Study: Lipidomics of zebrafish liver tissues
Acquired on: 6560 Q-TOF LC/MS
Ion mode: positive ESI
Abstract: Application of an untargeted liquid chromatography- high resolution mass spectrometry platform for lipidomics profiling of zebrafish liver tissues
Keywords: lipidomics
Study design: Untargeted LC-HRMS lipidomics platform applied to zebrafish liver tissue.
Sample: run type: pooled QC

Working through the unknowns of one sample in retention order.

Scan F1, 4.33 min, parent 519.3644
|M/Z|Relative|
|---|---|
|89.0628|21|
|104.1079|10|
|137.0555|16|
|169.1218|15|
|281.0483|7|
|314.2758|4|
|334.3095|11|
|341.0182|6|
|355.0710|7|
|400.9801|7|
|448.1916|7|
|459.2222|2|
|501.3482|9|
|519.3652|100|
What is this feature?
Mass differences fit H2O to 501.3482. Low-mass fragments fit 104.1079 C5H14NO+. Possible markers: 104.1079 (choline).

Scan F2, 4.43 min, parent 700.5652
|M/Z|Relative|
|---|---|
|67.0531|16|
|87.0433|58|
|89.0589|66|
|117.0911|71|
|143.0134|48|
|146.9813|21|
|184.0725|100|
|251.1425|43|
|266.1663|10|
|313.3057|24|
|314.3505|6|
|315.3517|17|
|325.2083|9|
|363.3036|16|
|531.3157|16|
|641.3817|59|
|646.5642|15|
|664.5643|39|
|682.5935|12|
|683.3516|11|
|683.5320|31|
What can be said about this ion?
Mass differences fit NH3 to 683.5320. Low-mass fragments fit 89.0589 C4H9O2+, 87.0433 C4H7O2+. Possible markers: 89.0589 (polyethylene glycol unit).

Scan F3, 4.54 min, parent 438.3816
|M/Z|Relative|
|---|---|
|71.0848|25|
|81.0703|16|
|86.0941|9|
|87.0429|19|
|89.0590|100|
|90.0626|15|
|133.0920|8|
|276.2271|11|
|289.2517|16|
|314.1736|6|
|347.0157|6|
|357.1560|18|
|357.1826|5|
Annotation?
Low-mass fragments fit 89.0590 C4H9O2+, 87.0429 C4H7O2+, 81.0703 C6H9+, 71.0848 C5H11+. Possible markers: 89.0590 (polyethylene glycol unit).
